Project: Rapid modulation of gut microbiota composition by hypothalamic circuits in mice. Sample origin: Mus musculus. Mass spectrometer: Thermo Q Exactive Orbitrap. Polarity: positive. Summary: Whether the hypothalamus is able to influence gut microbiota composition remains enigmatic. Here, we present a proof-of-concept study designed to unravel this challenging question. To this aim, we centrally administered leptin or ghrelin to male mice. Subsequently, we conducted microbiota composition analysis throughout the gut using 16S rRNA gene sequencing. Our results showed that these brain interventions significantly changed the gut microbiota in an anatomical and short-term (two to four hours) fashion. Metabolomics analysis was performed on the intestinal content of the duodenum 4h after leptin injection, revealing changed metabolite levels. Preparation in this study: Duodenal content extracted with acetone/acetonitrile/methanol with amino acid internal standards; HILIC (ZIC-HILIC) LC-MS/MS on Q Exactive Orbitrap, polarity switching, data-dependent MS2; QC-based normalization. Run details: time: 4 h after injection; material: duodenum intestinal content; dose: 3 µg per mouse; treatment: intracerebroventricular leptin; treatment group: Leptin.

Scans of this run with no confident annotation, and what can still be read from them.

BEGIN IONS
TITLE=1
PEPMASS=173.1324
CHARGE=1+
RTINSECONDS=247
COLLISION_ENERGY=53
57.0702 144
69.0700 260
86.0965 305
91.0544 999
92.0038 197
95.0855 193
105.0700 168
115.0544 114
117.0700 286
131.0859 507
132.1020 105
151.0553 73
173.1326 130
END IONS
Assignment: Mass differences fit C3H6 to 131.0859, C4H8 to 117.0700, C5H8 to 105.0700, C6H6 to 95.0855. By mass alone: 131.0859 C10H11+, 117.0700 C9H9+, 115.0544 C9H7+, 105.0700 C8H9+, 95.0855 C7H11+, 91.0544 C7H7+, 69.0700 C5H9+. Possible markers: 91.0544 (benzyl or tropylium).

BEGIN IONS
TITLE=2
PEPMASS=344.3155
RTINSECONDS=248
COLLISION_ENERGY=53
55.0548 76 C4H7+
55.9877 64
60.0447 784 C2H6NO+
60.9471 88
66.0259 76
88.0761 174 C4H10NO+
92.0007 275
121.9343 72
133.8723 78
157.1002 82
300.2913 168
344.3162 999 C20H42NO3+ (precursor)
END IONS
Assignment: Composition C20H42NO3+; not identified further. This scan alone may not settle the call.

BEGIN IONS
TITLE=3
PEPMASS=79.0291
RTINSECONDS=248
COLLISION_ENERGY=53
52.0186 999 C3H2N+
59.3123 85
END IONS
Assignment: C4H3N2+; most likely C4H2N2 as [M+H]+. No structure assigned. This scan alone may not settle the call.

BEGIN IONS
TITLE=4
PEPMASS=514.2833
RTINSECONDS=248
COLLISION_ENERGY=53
55.0546 83 C4H7+
67.0545 158 C5H7+
79.0543 136 C6H7+
81.0698 123 C6H9+
91.0542 294 C7H7+
92.0045 117
93.0701 98 C7H9+
95.0490 79 C6H7O+
95.0855 99 C7H11+
105.0700 189 C8H9+
107.0859 58 C8H11+
117.0701 61 C9H9+
119.0861 75 C9H11+
126.0222 383 C2H8NO3S+
128.0620 61
129.0697 93 C10H9+
131.0849 60 C10H11+
143.0860 72 C11H11+
155.0852 66 C12H11+
478.2633 60 C26H40NO5S+
496.2726 999 C26H42NO6S+
514.2828 61 C26H44NO7S+ (precursor)
END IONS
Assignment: Best ion formula, uncertain: C26H44NO7S+. Likely class: Steroids and steroid derivatives.

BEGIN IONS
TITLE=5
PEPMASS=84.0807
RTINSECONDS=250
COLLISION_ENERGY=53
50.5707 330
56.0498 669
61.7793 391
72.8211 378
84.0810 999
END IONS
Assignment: Composition C5H10N+; not identified further. This scan alone may not settle the call. The spectrum may be mixed.

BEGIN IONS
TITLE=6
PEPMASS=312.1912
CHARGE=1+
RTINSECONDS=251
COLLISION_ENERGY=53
68.0496 45 C4H6N+
70.0653 999 C4H8N+
110.0965 666 C7H12N+
167.1181 206 C9H15N2O+
169.1332 187 C9H17N2O+
215.1386 104 C10H19N2O3+
312.1917 805 C15H26N3O4+ (precursor)
END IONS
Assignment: Best ion formula, uncertain: C15H26N3O4+.
Candidates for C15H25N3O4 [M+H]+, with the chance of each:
  Pro-Pro-Val, CC(C)C(NC(=O)C1CCCN1C(=O)C1CCCN1)C(=O)O, p=21%
  not listed, p=79%

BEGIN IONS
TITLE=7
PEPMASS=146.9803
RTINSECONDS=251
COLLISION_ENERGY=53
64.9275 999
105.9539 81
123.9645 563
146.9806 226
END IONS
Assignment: Likely inorganic or metal-containing ion.

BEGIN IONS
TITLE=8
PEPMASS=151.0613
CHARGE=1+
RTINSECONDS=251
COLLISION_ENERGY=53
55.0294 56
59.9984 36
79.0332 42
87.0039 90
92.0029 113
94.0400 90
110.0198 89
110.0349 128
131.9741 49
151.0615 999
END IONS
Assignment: Composition C6H7N4O+; not identified further. This scan alone may not settle the call.

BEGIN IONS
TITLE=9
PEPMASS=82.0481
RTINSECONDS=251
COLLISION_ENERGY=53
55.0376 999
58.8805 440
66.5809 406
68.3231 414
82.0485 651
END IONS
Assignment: Composition C4H5N2+; not identified further. What was isolated is the M+1 isotope of that ion.

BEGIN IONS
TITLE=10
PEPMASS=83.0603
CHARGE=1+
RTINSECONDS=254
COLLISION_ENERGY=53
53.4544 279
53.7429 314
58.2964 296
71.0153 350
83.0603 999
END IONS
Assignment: Composition C4H7N2+; not identified further. This scan alone may not settle the call. Some main peaks are unassigned, so the spectrum may be mixed.

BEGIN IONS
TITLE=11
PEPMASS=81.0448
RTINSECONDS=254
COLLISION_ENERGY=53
53.9979 495
54.0342 999 C3H4N+
81.0448 620 C4H5N2+ (precursor)
END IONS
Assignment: C4H5N2+; most likely C4H4N2 as [M+H]+. No structure assigned.
Candidates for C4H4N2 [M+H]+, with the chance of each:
  Pyrimidine, c1cncnc1, p=29%
  Pyridazine, c1ccnnc1, p=7%
  Pyrazine, c1cnccn1, p=7%
  not listed, p=57%

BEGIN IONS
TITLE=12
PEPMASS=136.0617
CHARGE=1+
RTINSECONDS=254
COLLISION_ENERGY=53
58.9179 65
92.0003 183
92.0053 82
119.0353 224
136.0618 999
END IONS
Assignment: Composition C5H6N5+; not identified further. May be an in-source fragment.

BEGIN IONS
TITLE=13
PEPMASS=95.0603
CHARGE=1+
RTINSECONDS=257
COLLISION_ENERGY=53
54.0343 999 C3H4N+
END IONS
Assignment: Composition C5H7N2+; not identified further.

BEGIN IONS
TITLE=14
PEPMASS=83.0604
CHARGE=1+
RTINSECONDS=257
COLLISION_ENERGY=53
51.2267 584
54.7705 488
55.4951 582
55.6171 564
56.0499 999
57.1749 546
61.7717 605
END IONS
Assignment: Composition C4H7N2+; not identified further. This scan alone may not settle the call. Some main peaks are unassigned, so the spectrum may be mixed.

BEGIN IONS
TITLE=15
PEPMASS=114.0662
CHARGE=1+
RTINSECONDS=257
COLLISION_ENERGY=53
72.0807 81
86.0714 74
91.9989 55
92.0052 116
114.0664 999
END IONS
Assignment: Best ion formula, uncertain: C4H8N3O+.

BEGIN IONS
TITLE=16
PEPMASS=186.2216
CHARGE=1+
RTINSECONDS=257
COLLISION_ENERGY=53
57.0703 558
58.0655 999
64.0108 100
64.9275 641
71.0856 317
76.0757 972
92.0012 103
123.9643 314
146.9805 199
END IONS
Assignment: Composition C12H28N+; not identified further. Some main peaks are unassigned, so the spectrum may be mixed.

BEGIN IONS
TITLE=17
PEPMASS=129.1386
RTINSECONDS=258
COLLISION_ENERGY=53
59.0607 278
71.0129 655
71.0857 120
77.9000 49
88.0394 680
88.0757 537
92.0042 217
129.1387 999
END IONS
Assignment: By mass alone: 71.0857 C5H11+, 59.0607 C2H7N2+.

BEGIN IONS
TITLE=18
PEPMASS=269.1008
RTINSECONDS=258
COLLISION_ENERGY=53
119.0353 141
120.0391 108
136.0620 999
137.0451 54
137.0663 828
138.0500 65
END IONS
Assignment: By mass alone: 136.0620 C5H6N5+, 119.0353 C5H3N4+. Possible markers: 136.0620 (protonated adenine). The spectrum may be mixed.

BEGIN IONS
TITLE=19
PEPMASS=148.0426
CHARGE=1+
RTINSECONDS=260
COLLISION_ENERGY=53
57.9876 57
58.9953 999 C2H3S+
64.9274 48
76.0218 93 C2H6NS+
85.0107 424 C4H5S+
86.9900 196 C3H3OS+
102.0373 216 C4H8NS+
105.0006 104 C3H5O2S+
131.0163 181 C5H7O2S+
148.0427 230 C5H10NO2S+ (precursor)
END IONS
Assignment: [M+H]+ of C5H9NO2S, probably 2-methyl-1,3-thiazolidine-4-carboxylic acid, CC1NC(C(=O)O)CS1.
Candidates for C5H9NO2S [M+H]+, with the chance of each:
  2-methyl-1,3-thiazolidine-4-carboxylic acid, CC1NC(C(=O)O)CS1, p=71%
  not listed, p=29%

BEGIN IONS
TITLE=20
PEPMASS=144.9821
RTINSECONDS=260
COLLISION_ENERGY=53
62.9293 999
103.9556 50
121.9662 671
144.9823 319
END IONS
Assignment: Likely inorganic or metal-containing ion.

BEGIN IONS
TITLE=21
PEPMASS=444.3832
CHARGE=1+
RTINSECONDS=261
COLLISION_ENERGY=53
56.0499 279 C3H6N+
67.0544 527 C5H7+
69.0699 267 C5H9+
79.0542 828 C6H7+
81.0698 283 C6H9+
91.0544 743 C7H7+
93.0699 494 C7H9+
96.0808 306 C6H10N+
105.0700 519 C8H9+
107.0730 318 C7H9N+•
107.0854 492 C8H11+
131.0857 322 C10H11+
132.0812 294 C9H10N+
134.0962 663 C9H12N+
136.1119 387 C9H14N+
146.0965 267 C10H12N+
252.2703 325
260.2010 972 C17H26NO+
264.2678 719
280.2633 318 C18H34NO+
425.8753 266
428.3896 999
END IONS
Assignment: Best ion formula, uncertain: C29H50NO2+. This scan alone may not settle the call.

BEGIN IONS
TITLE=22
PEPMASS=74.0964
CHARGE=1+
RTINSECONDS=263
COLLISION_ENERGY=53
57.0703 46 C4H9+
70.2676 21
74.0965 999 C4H12N+ (precursor)
END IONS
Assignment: Composition C4H12N+; not identified further. This scan alone may not settle the call.
